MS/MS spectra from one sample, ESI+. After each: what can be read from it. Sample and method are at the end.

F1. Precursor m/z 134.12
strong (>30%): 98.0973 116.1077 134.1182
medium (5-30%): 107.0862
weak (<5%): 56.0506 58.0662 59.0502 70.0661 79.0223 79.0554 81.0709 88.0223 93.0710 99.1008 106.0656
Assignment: By mass alone: 116.1077 C6H14NO+. RT 434 s.

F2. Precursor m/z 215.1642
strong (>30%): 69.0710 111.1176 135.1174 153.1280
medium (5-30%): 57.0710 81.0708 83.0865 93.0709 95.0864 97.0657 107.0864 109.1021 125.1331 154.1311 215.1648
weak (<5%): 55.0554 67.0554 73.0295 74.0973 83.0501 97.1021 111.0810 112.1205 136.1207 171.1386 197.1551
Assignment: By mass alone: 153.1280 C10H17O+, 111.1176 C8H15+, 95.0864 C7H11+. RT 420 s.

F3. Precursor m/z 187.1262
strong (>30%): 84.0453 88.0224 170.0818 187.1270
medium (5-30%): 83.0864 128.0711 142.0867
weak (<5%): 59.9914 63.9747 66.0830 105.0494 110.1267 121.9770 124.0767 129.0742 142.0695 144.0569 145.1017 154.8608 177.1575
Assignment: By mass alone: 83.0864 C6H11+. RT 430 s.

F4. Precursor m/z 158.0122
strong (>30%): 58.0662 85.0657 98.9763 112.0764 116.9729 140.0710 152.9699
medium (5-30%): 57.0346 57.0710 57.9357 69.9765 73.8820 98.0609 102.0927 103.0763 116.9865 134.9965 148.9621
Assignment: Likely inorganic or metal-containing ion. RT 429 s.

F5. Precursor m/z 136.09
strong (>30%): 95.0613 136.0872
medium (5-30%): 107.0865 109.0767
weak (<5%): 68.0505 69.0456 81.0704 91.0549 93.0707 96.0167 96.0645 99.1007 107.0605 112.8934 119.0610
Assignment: By mass alone: 107.0865 C8H11+. RT 433 s.

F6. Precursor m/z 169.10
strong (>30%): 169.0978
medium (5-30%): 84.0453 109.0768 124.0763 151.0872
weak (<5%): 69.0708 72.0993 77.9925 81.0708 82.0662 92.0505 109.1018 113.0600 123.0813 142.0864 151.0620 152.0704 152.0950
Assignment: By mass alone: 84.0453 C4H6NO+, 82.0662 C5H8N+, 69.0708 C5H9+. Possible markers: 84.0453 (glutamate or glutamine fragment). RT 435 s.

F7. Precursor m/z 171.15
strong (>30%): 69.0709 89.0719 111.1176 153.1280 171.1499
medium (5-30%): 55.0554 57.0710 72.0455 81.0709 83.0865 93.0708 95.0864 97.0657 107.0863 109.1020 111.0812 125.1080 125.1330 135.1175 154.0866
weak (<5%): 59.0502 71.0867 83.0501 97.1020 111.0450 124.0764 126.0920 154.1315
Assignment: By mass alone: 111.1176 C8H15+, 89.0719 C3H9N2O+, 83.0865 C6H11+. RT 417 s.

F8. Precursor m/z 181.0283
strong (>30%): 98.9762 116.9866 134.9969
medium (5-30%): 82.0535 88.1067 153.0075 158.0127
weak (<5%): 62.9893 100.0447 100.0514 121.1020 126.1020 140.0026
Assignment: Probably not a sample metabolite as such: calcium adduct ion, CaC6H9N2O2+. RT 431 s.

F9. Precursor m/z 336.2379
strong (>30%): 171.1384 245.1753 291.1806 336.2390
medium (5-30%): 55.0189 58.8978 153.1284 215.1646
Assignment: By mass alone: 153.1284 C10H17O+. RT 428 s.

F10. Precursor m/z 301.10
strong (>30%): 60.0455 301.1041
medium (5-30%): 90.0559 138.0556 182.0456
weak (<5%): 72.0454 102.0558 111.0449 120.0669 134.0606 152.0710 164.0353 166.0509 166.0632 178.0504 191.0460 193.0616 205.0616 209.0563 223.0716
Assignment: By mass alone: 138.0556 C7H8NO2+, 102.0558 C4H8NO2+, 90.0559 C3H8NO2+. RT 417 s.

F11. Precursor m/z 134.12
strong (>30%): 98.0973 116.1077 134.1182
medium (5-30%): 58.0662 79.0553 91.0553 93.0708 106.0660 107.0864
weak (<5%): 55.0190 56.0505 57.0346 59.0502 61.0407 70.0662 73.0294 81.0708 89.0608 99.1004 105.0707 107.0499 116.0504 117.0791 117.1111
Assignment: By mass alone: 116.1077 C6H14NO+. RT 413 s.

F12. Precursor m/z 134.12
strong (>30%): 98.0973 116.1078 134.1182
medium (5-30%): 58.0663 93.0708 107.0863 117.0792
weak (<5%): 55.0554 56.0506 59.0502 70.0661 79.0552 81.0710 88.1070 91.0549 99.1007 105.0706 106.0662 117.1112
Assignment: By mass alone: 116.1078 C6H14NO+. RT 423 s.

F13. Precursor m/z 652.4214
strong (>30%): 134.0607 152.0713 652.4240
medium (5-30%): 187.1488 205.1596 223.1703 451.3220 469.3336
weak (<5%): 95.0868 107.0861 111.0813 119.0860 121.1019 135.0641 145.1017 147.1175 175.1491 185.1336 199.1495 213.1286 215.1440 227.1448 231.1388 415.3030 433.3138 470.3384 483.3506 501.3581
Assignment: By mass alone: 152.0713 C8H10NO2+. RT 407 s.

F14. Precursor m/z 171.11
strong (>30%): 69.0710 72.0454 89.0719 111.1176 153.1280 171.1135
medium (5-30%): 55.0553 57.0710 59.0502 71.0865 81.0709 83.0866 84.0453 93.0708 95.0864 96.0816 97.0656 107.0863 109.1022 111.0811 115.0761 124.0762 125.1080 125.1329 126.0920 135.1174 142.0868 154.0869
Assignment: By mass alone: 111.1176 C8H15+, 95.0864 C7H11+, 89.0719 C3H9N2O+. RT 425 s.

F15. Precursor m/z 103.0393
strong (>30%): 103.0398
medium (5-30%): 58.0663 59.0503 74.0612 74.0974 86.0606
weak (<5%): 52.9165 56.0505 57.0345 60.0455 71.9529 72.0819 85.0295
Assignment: Unknown. RT 418 s.

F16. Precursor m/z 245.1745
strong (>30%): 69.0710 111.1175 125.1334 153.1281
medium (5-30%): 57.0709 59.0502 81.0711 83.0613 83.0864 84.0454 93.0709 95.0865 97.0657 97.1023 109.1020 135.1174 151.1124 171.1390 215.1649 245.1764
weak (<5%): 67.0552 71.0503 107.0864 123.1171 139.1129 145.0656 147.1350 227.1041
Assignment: By mass alone: 153.1281 C10H17O+, 125.1334 C9H17+, 111.1175 C8H15+. RT 411 s.

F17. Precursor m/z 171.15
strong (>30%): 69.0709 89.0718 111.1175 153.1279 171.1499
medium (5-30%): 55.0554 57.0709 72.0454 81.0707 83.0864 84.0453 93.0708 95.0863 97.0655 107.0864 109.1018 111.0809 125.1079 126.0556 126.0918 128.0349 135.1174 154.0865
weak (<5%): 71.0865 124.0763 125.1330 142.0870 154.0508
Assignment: By mass alone: 111.1175 C8H15+, 89.0718 C3H9N2O+, 72.0454 C3H6NO+. RT 427 s.

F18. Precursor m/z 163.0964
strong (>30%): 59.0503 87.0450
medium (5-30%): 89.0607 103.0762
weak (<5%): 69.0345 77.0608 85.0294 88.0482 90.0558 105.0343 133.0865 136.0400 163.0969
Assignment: By mass alone: 103.0762 C5H11O2+, 89.0607 C4H9O2+, 87.0450 C4H7O2+. Possible markers: 89.0607 (polyethylene glycol unit). RT 417 s.

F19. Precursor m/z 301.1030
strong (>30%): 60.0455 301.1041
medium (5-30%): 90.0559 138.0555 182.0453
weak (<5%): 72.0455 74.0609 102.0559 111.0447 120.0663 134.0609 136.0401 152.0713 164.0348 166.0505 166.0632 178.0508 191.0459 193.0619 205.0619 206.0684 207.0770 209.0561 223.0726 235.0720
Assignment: By mass alone: 138.0555 C7H8NO2+, 102.0559 C4H8NO2+, 90.0559 C3H8NO2+. RT 406 s.

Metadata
Organism or sample type: Sphingomonas_sp
Acquired on: Q Exactive
Preparation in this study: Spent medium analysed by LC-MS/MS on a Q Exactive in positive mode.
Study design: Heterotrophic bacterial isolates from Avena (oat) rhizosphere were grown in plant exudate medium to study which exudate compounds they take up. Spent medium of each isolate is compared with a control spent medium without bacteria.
Run details: treatment: bacterial isolate incubation in plant exudates; material: spent medium; strain: URHD0057; method: Q Exactive, positive mode, LC-MS/MS
Title: Avena isolates exudates uptake
